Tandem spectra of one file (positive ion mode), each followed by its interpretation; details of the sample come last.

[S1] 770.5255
109.1012 [15] = C8H13+
121.1014 [26] = C9H13+
126.0218 [37]
135.1169 [13] = C10H15+
139.1107 [7] = C9H15O+
149.0965 [10] = C10H13O+
163.1117 [26] = C11H15O+
184.0733 [100] = C5H15NO4P+
288.1263 [16]
306.1369 [11]
509.4929 [9] = C33H65O3+
752.5137 [19]
753.5182 [11]
770.5254 [19] = precursor
-> Tentatively the lipid PC 34:4;O (C42H76NO9P, [M+H]+). A better scan would help confirm this. Estimated probability 0.66. Eluted at 926 s.

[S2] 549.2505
180.1022 [5] = C10H14NO2+
448.2249 [6]
475.2495 [8] = C31H31N4O+ loss of C2H2O3
476.2220 [7] = C32H30NO3+ loss of CH3N3O
477.2651 [29] = C31H33N4O+ loss of C2O3
478.2687 [9]
493.2235 [6] = C30H29N4O3+ loss of C3H4O
503.2436 [22] = C32H31N4O2+ loss of CH2O2
504.2491 [11]
505.2587 [12] = C32H33N4O2+ loss of CO2
506.2639 [5]
521.2546 [8] = C32H33N4O3+ loss of CO
547.2344 [15]
549.2493 [100] = precursor
-> C33H33N4O4+; most likely C33H32N4O4 as [M+H]+. No structure assigned. Likely class: Tetrapyrroles and derivatives. Estimated probability 0.79. Eluted at 927 s.
Candidates for C33H32N4O4 [M+H]+, with the chance of each: 10% C=Cc1c(C)c2cc3nc4c5c6nc(cc7[nH]c(cc1[nH]2)c(C)c7CC)C(C)=C6C(=O)OC5(O)C(=O)CCC4C3C; 9% C=CC1=C(C)c2cc3[nH]c(c4c5[nH]c(cc6nc(cc1n2)C(C)=C6CC)c(C)c5C(=O)OC4=O)C(CCC=O)C3C (in silico); 81% other

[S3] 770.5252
109.1009 [10] = C8H13+
121.1010 [21] = C9H13+
126.0217 [40]
135.1172 [11] = C10H15+
149.0955 [7] = C10H13O+
163.1111 [26] = C11H15O+
168.0778 [6] = C5H15NO3P+
184.0734 [100] = C5H15NO4P+
288.1263 [15]
306.1366 [10]
509.4937 [8] = C33H65O3+
752.5135 [18]
753.5174 [9]
770.5245 [19] = precursor
-> Tentatively the lipid PC 34:4;O (C42H76NO9P, [M+H]+). A better scan would help confirm this. Estimated probability 0.64. Eluted at 928 s.

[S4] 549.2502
180.1015 [3] = C10H14NO2+
448.2262 [4] = C31H30NO2+
475.2487 [4] = C31H31N4O+ loss of C2H2O3
476.2202 [8] = C32H30NO3+ loss of CH3N3O
477.2650 [29] = C31H33N4O+ loss of C2O3
478.2694 [8]
493.2244 [4] = C30H29N4O3+ loss of C3H4O
501.2287 [3] = C32H29N4O2+ loss of CH4O2
503.2451 [22] = C32H31N4O2+ loss of CH2O2
504.2489 [11]
505.2594 [12] = C32H33N4O2+ loss of CO2
521.2555 [6] = C32H33N4O3+ loss of CO
547.2349 [13]
549.2496 [100] = precursor
-> C33H33N4O4+; most likely C33H32N4O4 as [M+H]+. No structure assigned. Likely class: Tetrapyrroles and derivatives. Estimated probability 0.79. Eluted at 928 s.
Candidates for C33H32N4O4 [M+H]+, with the chance of each: 10% C=Cc1c(C)c2cc3nc4c5c6nc(cc7[nH]c(cc1[nH]2)c(C)c7CC)C(C)=C6C(=O)OC5(O)C(=O)CCC4C3C; 9% C=CC1=C(C)c2cc3[nH]c(c4c5[nH]c(cc6nc(cc1n2)C(C)=C6CC)c(C)c5C(=O)OC4=O)C(CCC=O)C3C (in silico); 81% other

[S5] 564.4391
76.0755 [6] = C3H10NO+
267.2672 [2] = C18H35O+
326.2694 [2] = C19H36NO3+
341.3054 [3] = C21H41O3+
387.2753 [13]
387.7771 [7]
388.2734 [8]
546.4285 [3] = C30H61NO5P+ loss of H2O
562.4242 [4]
564.4385 [100] = precursor
-> C30H63NO6P+; most likely C30H62NO6P as [M+H]+. No structure assigned. A better scan would help confirm this. Estimated probability 0.77. Eluted at 931 s.

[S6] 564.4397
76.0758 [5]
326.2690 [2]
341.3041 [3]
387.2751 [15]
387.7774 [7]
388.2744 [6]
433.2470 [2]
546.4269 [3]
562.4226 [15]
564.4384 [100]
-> Ion formula probably C30H63NO6P+. A better scan would help confirm this. Eluted at 932 s.

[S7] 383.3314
81.0699 [22] = C6H9+
95.0857 [20] = C7H11+
105.0700 [16] = C8H9+
107.0859 [12] = C8H11+
109.1011 [12] = C8H13+
111.1169 [22] = C8H15+
119.0855 [13] = C9H11+
133.1009 [15] = C10H13+
147.1163 [12] = C11H15+
161.1324 [13] = C12H17+
273.2574 [46] = C20H33+
365.3204 [30] = C27H41+ loss of H2O
381.2983 [100]
383.3307 [45] = precursor
-> Composition C27H43O+; not identified further. Likely class: Steroids and steroid derivatives. Estimated probability 0.99. Eluted at 932 s.

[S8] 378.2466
81.0696 [12] = C6H9+
95.0856 [15] = C7H11+
111.1164 [16] = C8H15+
123.1166 [12] = C9H15+
124.0217 [13] = C6H6NS+
138.0368 [13] = C7H8NS+
157.1010 [12] = C12H13+
251.1791 [11] = C19H23+
267.2682 [19]
318.2246 [100] = C20H32NS+ loss of C2H4O2
319.2285 [23]
341.3049 [32]
363.3051 [14]
378.2462 [34] = precursor
-> Ion formula probably C22H36NO2S+. Estimated probability 0.58. Eluted at 933 s.

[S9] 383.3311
81.0700 [24] = C6H9+
95.0857 [18] = C7H11+
105.0697 [17] = C8H9+
107.0856 [14] = C8H11+
109.1014 [12] = C8H13+
111.1169 [20] = C8H15+
119.0859 [16] = C9H11+
133.1015 [14] = C10H13+
147.1166 [15] = C11H15+
161.1319 [17] = C12H17+
273.2575 [49] = C20H33+
365.3201 [31] = C27H41+ loss of H2O
381.2994 [100]
383.3301 [42] = precursor
-> Composition C27H43O+; not identified further. Estimated probability 0.99. Eluted at 934 s.

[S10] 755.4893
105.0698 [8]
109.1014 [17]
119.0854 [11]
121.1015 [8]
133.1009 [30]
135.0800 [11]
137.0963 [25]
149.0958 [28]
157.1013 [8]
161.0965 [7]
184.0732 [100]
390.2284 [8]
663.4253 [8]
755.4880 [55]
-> By mass alone: 157.1013 C12H13+, 133.1009 C10H13+, 121.1015 C9H13+, 119.0854 C9H11+, 109.1014 C8H13+, 105.0698 C8H9+. Eluted at 936 s.

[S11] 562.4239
76.0759 [3] = C3H10NO+
156.0421 [4] = C3H11NO4P+
212.0688 [2]
387.2751 [1]
390.4095 [5] = C27H52N+
391.4137 [1]
408.4203 [1] = C27H54NO+
546.4299 [1]
562.4236 [100] = precursor
-> Tentatively the lipid LPE O-25:2 (C30H60NO6P, [M+H]+). Estimated probability 0.66. Eluted at 937 s.

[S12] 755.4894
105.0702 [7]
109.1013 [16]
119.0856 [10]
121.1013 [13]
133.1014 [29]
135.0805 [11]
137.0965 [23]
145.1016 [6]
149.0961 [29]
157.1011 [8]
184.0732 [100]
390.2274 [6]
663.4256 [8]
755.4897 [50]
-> By mass alone: 157.1011 C12H13+, 145.1016 C11H13+, 133.1014 C10H13+, 121.1013 C9H13+, 119.0856 C9H11+, 109.1013 C8H13+, 105.0702 C8H9+. Candidate ion formulas, none certain: C48H67O7+ 0.13; C41H72O10P+ 0.09. Eluted at 937 s.

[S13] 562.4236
76.0756 [3] = C3H10NO+
156.0421 [4] = C3H11NO4P+
212.0682 [2] = C6H15NO5P+
390.4092 [4] = C27H52N+
391.4131 [2]
546.4288 [2]
562.4230 [100] = precursor
-> Tentatively the lipid LPE O-25:2 (C30H60NO6P, [M+H]+). Estimated probability 0.66. Eluted at 939 s.

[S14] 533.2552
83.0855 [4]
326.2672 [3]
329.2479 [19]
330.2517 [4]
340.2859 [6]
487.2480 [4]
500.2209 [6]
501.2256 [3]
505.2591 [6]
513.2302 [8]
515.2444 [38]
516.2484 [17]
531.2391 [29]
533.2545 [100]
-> Precursor loses H2O to 515.2444, CO to 505.2591. By mass alone: 83.0855 C6H11+. Eluted at 939 s.

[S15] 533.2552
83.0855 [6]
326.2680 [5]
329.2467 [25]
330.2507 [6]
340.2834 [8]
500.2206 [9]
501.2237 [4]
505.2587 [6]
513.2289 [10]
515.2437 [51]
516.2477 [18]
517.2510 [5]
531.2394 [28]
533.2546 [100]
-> Precursor loses H2O to 515.2437, CO to 505.2587. Candidate ion formulas, none certain: C28H38KN4O4+ 0.71. The first would be C28H38N4O4 as [M+K]+. Assuming C28H38KN4O4+: main product ions: 515.2437 C28H36KN4O3+, 505.2587 C27H38KN4O3+, 329.2467 C22H33O2+, 83.0855 C6H11+. Eluted at 940 s.

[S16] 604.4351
81.0698 [6] = C6H9+
93.0695 [5] = C7H9+
95.0858 [9] = C7H11+
97.1010 [5] = C7H13+
109.1011 [7] = C8H13+
119.0849 [5] = C9H11+
121.1019 [6] = C9H13+
129.0546 [15] = C6H9O3+
133.1013 [5] = C10H13+
135.1167 [5] = C10H15+
156.0412 [11] = C3H11NO4P+
449.3987 [100] = C29H53O3+
450.4021 [31]
604.4340 [31] = precursor
-> C32H63NO7P+; most likely C32H62NO7P as [M+H]+. No structure assigned. Estimated probability 0.84. Eluted at 953 s.
Candidates for C32H62NO7P [M+H]+, with the chance of each: 18% CCCCCCCCCCCCCCCCC=CCCC=CCCCC(=O)OCC(O)COP(=O)(O)OCCNC (in silico); 82% other

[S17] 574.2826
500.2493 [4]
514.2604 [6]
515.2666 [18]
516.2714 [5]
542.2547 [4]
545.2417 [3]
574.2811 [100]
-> Precursor loses CH4O to 542.2547, C2H4O2 to 514.2604. Eluted at 956 s.

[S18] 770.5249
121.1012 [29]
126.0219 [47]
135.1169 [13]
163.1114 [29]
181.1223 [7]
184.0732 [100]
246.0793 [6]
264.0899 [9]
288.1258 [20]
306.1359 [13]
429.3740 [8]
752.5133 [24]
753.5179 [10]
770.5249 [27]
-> Precursor loses H2O to 752.5133. By mass alone: 135.1169 C10H15+, 121.1012 C9H13+. Eluted at 958 s.

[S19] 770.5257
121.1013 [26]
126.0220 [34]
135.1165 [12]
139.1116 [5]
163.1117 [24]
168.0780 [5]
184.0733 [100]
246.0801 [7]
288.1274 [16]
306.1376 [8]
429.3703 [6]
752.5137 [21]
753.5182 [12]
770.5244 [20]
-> Precursor loses H2O to 752.5137. By mass alone: 135.1165 C10H15+, 121.1013 C9H13+. Eluted at 961 s.

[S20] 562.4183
119.0850 [25] = C9H11+
157.1011 [28] = C12H13+
547.2695 [33]
562.4233 [100] = precursor
-> Ion formula probably C30H61NO6P+. A better scan would help confirm this. Estimated probability 0.62. Eluted at 970 s.

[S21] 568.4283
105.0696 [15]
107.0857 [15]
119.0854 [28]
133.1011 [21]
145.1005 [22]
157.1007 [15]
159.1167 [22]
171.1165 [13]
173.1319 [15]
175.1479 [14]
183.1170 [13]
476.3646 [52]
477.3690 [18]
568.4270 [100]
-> By mass alone: 173.1319 C13H17+, 171.1165 C13H15+, 159.1167 C12H15+, 157.1007 C12H13+, 133.1011 C10H13+, 119.0854 C9H11+, 107.0857 C8H11+, 105.0696 C8H9+. Eluted at 998 s.

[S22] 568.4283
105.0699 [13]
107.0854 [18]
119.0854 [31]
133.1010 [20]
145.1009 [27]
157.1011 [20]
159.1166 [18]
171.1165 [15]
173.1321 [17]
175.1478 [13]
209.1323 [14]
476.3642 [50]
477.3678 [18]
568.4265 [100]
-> By mass alone: 173.1321 C13H17+, 171.1165 C13H15+, 159.1166 C12H15+, 157.1011 C12H13+, 145.1009 C11H13+, 133.1010 C10H13+, 119.0854 C9H11+, 107.0854 C8H11+, 105.0699 C8H9+. Eluted at 1000 s.

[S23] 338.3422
81.0701 [4] = C6H9+
83.0856 [9] = C6H11+
93.0698 [5] = C7H9+
95.0859 [6] = C7H11+
97.1013 [10] = C7H13+
100.0754 [4] = C5H10NO+
107.0864 [4] = C8H11+
109.1013 [4] = C8H13+
114.0915 [4] = C6H12NO+
135.1167 [5] = C10H15+
303.3048 [6] = C22H39+ loss of H2O + NH3
321.3145 [19] = C22H41O+ loss of NH3
322.3199 [4]
338.3413 [100] = precursor
-> C22H44NO+; most likely C22H43NO as [M+H]+. No structure assigned. Likely class: Fatty Acyls. Estimated probability 0.94. Eluted at 1005 s.

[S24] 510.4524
95.0861 [5] = C7H11+
99.0806 [6] = C6H11O+
123.1162 [5] = C9H15+
161.1321 [5] = C12H17+
165.1273 [23] = C11H17O+
321.3143 [6] = C22H41O+
401.3788 [9] = C28H49O+
429.3736 [54] = C29H49O2+ loss of C2H11NO2
430.3761 [14]
447.3835 [100] = C29H51O3+ loss of C2H9NO
448.3862 [32]
465.3935 [30] = C29H53O4+ loss of C2H7N
466.3971 [8]
-> Ion formula probably C31H60NO4+. Estimated probability 0.51. Eluted at 1007 s.

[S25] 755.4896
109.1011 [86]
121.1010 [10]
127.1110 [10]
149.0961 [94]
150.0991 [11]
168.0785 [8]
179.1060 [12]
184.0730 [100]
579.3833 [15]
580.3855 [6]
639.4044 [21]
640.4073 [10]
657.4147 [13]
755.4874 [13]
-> By mass alone: 121.1010 C9H13+, 109.1011 C8H13+. Candidate ion formulas, none certain: C48H67O7+ 0.15. Eluted at 1009 s.

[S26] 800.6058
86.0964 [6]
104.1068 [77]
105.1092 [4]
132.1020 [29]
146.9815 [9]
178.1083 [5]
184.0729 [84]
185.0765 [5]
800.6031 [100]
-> By mass alone: 104.1068 C5H14NO+, 86.0964 C5H12N+. Possible markers: 104.1068 (choline). Eluted at 1045 s.

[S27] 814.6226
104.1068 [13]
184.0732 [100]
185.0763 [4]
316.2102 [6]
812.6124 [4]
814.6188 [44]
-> Tentatively the lipid PC 38:3 (C46H86NO8P, [M+H]+). The selected precursor is its M+2 isotope peak. Estimated probability 0.57. Eluted at 1057 s.

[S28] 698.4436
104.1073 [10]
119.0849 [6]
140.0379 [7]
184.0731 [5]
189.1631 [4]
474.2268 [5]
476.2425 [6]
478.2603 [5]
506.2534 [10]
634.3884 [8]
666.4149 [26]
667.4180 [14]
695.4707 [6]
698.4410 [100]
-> Precursor loses CH4O to 666.4149. By mass alone: 104.1073 C5H14NO+. Possible markers: 104.1073 (choline). Eluted at 1063 s.

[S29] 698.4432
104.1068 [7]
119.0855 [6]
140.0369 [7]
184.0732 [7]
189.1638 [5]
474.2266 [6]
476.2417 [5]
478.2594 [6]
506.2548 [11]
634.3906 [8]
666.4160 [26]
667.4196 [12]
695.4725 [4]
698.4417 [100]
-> Precursor loses CH4O to 666.4160. By mass alone: 119.0855 C9H11+, 104.1068 C5H14NO+. Possible markers: 104.1068 (choline). Candidate ion formulas, none certain: C44H60NO6+ 0.13. Eluted at 1065 s.

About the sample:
Sample origin: Dendrilla (sponge)
Material: frozen sponge tissue
Method: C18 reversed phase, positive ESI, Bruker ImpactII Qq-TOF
Extract: dichloromethane-methanol (1:1)
Setting: Solomon Islands
Project: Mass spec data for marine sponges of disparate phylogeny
Keywords: Marine sponge, Natural products
